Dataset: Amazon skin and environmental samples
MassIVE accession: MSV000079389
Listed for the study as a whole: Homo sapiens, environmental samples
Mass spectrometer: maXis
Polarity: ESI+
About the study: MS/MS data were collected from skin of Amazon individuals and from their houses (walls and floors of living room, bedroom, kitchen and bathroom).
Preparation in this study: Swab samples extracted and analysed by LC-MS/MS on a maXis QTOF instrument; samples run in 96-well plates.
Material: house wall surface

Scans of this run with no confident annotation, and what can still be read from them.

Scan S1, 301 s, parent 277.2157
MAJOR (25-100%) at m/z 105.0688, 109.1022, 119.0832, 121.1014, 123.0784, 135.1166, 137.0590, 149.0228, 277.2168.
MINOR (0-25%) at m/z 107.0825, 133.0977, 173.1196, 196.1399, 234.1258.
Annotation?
Best ion formula, uncertain: C18H29O2+. Much of the strong signal is not assigned to this ion.

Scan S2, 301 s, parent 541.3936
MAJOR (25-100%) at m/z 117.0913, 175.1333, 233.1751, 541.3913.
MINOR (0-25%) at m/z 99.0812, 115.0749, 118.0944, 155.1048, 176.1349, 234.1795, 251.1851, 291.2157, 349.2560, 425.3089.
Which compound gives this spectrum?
Likely PPG (9), CC(O)COC(C)COC(C)COC(C)COC(C)COC(C)COC(C)COC(C)COC(C)CO (C27H56O10, [M+H]+). Class: Organooxygen compounds. Estimated probability 0.80.
Peak assignments: 541.3913 = C27H57O10+ (precursor); 425.3089 = C21H45O8+; 291.2157 = C15H31O5+; 251.1851 = C12H27O5+; 233.1751 = C12H25O4+; 175.1333 = C9H19O3+; 117.0913 = C6H13O2+; 115.0749 = C6H11O2+; 99.0812 = C6H11O+
Candidates for C27H56O10 [M+H]+, with the chance of each: PPG (9), CC(O)COC(C)COC(C)COC(C)COC(C)COC(C)COC(C)COC(C)COC(C)CO (0.80); something else (0.20)

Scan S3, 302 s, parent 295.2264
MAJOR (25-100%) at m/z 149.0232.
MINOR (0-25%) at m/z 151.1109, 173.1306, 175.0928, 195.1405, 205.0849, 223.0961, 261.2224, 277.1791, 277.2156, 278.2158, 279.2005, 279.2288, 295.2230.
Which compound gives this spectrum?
C18H31O3+; most likely C18H30O3 as [M+H]+. No structure assigned.

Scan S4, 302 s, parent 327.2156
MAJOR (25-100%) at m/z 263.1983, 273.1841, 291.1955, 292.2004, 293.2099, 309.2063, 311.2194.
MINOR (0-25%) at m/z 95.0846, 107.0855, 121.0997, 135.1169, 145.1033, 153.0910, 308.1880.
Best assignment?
Best ion formula, uncertain: C18H31O5+. This scan alone may not settle the call.

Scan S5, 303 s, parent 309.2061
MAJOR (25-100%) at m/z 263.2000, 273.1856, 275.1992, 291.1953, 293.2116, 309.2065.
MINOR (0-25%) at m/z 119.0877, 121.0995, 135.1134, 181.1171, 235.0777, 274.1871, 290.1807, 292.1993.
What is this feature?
Composition C18H29O4+; not identified further.

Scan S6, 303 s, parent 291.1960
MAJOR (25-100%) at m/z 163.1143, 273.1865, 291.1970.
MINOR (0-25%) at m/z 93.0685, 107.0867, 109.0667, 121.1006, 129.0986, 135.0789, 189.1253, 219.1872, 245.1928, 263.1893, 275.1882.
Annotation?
Composition C18H27O3+; not identified further.

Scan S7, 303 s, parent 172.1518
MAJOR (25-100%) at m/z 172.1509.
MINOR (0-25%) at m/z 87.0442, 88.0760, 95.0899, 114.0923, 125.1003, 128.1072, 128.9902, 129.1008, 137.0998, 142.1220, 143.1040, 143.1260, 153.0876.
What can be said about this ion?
Unknown.

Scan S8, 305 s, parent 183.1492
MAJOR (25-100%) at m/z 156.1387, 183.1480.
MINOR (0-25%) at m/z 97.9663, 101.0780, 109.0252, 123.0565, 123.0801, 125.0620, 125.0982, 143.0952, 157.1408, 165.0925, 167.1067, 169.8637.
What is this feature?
Best ion formula, uncertain: C10H19N2O+.

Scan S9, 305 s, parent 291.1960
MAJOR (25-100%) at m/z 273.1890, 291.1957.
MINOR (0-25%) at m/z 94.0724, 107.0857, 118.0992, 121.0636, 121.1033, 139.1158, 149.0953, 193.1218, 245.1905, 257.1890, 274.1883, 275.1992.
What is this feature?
Composition C18H27O3+; not identified further.

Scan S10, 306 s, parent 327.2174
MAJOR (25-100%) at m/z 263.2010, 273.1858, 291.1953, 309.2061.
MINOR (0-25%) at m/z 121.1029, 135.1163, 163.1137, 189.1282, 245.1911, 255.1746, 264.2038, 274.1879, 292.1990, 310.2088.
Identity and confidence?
C18H31O5+; most likely C18H30O5 as [M+H]+. No structure assigned. Estimated probability 0.77.
Peak assignments: 309.2061 = C18H29O4+ loss of H2O; 291.1953 = C18H27O3+ loss of 2 H2O; 273.1858 = C18H25O2+ loss of 3 H2O; 263.2010 = C17H27O2+ loss of CH2O2 + H2O; 255.1746 = C18H23O+ loss of H8O4; 245.1911 = C17H25O+ loss of CH6O4; 135.1163 = C10H15+

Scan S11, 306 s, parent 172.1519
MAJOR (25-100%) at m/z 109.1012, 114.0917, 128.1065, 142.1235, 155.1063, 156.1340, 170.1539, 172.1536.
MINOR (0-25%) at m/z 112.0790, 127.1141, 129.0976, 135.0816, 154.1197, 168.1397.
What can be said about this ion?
Unassigned.

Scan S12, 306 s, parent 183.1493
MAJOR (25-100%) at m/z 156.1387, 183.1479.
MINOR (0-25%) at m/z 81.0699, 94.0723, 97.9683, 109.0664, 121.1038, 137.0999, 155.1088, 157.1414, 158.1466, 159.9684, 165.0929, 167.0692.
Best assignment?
C10H19N2O+; most likely C10H18N2O as [M+H]+. No structure assigned. Estimated probability 0.70.
Peak assignments: 183.1479 = C10H19N2O+ (precursor); 156.1387 = C9H18NO+ loss of HCN; 81.0699 = C6H9+

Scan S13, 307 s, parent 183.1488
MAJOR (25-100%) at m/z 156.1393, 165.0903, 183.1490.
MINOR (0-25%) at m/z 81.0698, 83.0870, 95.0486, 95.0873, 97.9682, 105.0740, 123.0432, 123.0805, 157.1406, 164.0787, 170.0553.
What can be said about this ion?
C10H19N2O+; most likely C10H18N2O as [M+H]+. No structure assigned. This scan alone may not settle the call. Estimated probability 0.73.
Peak assignments: 183.1490 = C10H19N2O+ (precursor); 156.1393 = C9H18NO+ loss of HCN; 123.0805 = C8H11O+ loss of C2H8N2; 95.0486 = C6H7O+ loss of C4H12N2; 81.0698 = C6H9+

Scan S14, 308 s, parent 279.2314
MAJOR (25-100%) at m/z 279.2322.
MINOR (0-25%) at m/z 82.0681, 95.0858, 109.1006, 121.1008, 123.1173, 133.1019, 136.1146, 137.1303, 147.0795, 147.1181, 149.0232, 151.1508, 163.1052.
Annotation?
Composition C18H31O2+; not identified further.

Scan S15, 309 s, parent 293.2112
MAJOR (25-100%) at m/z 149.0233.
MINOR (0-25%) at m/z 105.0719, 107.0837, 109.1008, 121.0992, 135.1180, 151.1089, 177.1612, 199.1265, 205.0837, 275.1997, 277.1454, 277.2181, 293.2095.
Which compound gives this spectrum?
C18H29O3+; most likely C18H28O3 as [M+H]+. No structure assigned.

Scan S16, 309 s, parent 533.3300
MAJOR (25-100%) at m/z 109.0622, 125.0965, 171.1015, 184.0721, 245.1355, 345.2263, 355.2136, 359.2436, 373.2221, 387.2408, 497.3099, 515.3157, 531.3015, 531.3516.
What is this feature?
Precursor loses 2 H2O to 497.3099. By mass alone: 125.0965 C8H13O+.

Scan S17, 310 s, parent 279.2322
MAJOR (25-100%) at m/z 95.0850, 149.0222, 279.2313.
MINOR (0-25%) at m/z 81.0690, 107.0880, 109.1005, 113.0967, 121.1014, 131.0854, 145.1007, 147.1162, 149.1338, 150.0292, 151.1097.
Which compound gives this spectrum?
Composition C18H31O2+; not identified further.

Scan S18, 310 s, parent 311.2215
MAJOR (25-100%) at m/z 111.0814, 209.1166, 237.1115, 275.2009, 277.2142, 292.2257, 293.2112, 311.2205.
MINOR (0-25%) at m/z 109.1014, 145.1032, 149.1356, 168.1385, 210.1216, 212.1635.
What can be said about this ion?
Composition C18H31O4+; not identified further.

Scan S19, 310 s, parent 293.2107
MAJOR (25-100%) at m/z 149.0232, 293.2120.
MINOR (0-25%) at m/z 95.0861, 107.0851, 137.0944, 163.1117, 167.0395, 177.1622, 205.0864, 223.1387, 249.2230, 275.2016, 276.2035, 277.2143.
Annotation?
Best ion formula, uncertain: C18H29O3+.

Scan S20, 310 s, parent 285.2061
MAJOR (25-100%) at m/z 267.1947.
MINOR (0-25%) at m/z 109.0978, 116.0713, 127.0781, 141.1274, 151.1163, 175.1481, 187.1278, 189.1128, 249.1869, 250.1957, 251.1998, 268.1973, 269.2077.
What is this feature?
C16H29O4+; most likely C16H28O4 as [M+H]+. No structure assigned.

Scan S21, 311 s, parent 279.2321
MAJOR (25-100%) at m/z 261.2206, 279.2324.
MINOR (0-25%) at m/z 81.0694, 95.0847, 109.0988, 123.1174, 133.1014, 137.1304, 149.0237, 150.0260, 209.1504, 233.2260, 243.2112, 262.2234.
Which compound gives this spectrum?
Composition C18H31O2+; not identified further.

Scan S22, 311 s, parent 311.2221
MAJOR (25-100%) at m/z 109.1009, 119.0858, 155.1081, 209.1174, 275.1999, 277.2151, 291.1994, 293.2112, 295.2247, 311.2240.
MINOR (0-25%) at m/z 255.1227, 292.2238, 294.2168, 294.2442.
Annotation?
Composition C18H31O4+; not identified further.

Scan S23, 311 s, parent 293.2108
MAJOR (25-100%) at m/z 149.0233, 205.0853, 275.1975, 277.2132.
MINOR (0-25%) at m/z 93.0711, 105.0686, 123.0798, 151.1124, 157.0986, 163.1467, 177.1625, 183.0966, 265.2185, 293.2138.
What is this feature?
Composition C18H29O3+; not identified further. This scan alone may not settle the call.

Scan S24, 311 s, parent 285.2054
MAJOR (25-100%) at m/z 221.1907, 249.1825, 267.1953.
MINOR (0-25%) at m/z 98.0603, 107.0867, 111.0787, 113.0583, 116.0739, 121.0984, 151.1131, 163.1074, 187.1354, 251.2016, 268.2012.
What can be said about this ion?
Composition C16H29O4+; not identified further. This scan alone may not settle the call.

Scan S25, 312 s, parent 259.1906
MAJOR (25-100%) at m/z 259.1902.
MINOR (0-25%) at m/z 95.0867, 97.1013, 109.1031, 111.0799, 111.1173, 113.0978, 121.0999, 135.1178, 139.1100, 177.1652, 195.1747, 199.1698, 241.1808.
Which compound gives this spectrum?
Composition C14H27O4+; not identified further.

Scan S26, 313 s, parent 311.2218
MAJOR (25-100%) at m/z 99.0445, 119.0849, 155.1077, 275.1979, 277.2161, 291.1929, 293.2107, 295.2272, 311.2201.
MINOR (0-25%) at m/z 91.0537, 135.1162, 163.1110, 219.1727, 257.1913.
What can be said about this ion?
Composition C18H31O4+; not identified further.

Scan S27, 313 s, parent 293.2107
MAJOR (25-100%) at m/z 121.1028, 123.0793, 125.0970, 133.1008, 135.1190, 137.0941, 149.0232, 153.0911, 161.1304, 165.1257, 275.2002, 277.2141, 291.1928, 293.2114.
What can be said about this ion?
Composition C18H29O3+; not identified further. This scan alone may not settle the call.

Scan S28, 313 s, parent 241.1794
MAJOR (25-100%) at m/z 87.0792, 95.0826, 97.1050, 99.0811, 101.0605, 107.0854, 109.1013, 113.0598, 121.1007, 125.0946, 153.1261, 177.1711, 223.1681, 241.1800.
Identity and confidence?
C14H25O3+; most likely C14H24O3 as [M+H]+. No structure assigned.

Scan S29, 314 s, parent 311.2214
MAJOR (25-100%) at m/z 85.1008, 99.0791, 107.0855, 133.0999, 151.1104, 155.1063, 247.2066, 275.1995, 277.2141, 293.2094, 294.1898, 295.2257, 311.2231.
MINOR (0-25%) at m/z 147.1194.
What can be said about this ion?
Composition C18H31O4+; not identified further.
